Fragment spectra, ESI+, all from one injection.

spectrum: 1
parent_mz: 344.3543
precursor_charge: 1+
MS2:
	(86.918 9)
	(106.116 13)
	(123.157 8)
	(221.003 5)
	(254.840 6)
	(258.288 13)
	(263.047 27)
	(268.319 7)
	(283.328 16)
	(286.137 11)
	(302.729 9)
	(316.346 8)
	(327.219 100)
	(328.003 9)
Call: Best ion formula, uncertain: C21H46NO2+. Some main peaks are unassigned, so the spectrum may be mixed. Elutes at 10.3 min.

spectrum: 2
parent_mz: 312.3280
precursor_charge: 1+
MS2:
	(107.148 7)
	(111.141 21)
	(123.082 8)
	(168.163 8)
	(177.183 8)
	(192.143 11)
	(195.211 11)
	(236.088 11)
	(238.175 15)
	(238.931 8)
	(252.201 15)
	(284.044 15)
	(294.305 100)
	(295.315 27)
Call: Best ion formula, uncertain: C20H42NO+. This scan alone may not settle the call. Some main peaks are unassigned, so the spectrum may be mixed. Elutes at 10.3 min.

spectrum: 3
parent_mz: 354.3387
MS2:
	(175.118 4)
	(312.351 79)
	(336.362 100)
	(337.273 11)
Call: Best ion formula, uncertain: C22H44NO2+. This scan alone may not settle the call. Some main peaks are unassigned, so the spectrum may be mixed. Elutes at 10.3 min.

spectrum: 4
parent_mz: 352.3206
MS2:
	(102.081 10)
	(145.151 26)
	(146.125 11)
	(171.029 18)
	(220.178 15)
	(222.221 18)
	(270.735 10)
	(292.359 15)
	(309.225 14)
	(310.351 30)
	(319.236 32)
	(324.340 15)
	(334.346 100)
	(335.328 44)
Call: Best ion formula, uncertain: C20H43NNaO2+. This ion alone may not settle the call. Some main peaks are unassigned, so the spectrum may be mixed. Elutes at 10.3 min.

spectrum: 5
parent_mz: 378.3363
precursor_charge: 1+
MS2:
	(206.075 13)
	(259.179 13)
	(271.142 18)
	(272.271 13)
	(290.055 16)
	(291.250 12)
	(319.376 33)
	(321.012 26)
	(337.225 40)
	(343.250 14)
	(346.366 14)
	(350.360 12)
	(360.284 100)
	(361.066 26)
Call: The ion is C22H45NNaO2+. This ion alone may not settle the call. Some main peaks are unassigned, so the spectrum may be mixed. Elutes at 10.3 min.

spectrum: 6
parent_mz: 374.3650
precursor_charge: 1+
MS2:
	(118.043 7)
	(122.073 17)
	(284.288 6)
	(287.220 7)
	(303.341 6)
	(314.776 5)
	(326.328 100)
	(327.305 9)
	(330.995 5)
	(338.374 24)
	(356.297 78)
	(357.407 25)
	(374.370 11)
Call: The ion is C22H48NO3+. This scan alone may not settle the call. Some main peaks are unassigned, so the spectrum may be mixed. Elutes at 10.3 min.

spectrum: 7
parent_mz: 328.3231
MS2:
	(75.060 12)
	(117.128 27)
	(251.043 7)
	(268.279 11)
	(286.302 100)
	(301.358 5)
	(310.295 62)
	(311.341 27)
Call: Best ion formula, uncertain: C20H42NO2+. Some main peaks are unassigned, so the spectrum may be mixed. Elutes at 10.4 min.

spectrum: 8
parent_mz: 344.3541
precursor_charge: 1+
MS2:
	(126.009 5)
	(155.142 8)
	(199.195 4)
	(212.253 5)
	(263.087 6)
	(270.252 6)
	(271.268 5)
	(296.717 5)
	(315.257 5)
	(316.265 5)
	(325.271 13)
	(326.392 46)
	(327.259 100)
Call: Best ion formula, uncertain: C21H46NO2+. Some main peaks are unassigned, so the spectrum may be mixed. Elutes at 10.4 min.

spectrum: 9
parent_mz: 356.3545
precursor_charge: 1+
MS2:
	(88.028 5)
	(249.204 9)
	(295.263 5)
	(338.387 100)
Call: The ion is C22H46NO2+. Some main peaks are unassigned, so the spectrum may be mixed. Elutes at 10.5 min.

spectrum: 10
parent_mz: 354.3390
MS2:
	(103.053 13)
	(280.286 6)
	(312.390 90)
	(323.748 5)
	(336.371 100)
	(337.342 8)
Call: Best ion formula, uncertain: C22H44NO2+. This scan alone may not settle the call. Some main peaks are unassigned, so the spectrum may be mixed. Elutes at 10.5 min.

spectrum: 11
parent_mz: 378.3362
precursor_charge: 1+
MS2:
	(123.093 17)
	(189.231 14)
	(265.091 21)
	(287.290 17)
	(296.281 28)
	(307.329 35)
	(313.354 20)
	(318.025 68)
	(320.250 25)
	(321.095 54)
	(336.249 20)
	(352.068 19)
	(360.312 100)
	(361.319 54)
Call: Best ion formula, uncertain: C22H45NNaO2+. This ion alone may not settle the call. Some main peaks are unassigned, so the spectrum may be mixed. Elutes at 10.5 min.

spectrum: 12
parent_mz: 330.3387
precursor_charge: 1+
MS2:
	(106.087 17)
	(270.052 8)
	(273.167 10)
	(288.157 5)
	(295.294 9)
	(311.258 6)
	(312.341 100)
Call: Best ion formula, uncertain: C20H44NO2+. Some main peaks are unassigned, so the spectrum may be mixed. Elutes at 10.5 min.

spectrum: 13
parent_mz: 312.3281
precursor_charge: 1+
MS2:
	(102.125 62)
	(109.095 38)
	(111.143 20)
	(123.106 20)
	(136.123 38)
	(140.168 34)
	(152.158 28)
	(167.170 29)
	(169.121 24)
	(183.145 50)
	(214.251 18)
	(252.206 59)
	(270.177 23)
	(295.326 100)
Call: Best ion formula, uncertain: C20H42NO+. Some main peaks are unassigned, so the spectrum may be mixed. Elutes at 10.6 min.

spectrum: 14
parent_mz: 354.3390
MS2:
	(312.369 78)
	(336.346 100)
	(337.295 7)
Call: Best ion formula, uncertain: C22H44NO2+. This scan alone may not settle the call. Some main peaks are unassigned, so the spectrum may be mixed. Elutes at 10.6 min.

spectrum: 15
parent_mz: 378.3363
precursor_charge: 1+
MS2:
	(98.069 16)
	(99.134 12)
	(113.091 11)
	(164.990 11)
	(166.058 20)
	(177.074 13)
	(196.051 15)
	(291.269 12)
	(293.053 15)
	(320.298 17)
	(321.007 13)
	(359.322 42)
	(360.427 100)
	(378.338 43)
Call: Best ion formula, uncertain: C22H45NNaO2+. This ion alone may not settle the call. Some main peaks are unassigned, so the spectrum may be mixed. Elutes at 10.7 min.

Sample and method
Source: Homo sapiens
Mass spectrometer: LTQ Orbitrap Velos
Sample: treatment: viral protein NSP10 plasmid; material: cells; strain: HEK293T; time: 48 h
Title: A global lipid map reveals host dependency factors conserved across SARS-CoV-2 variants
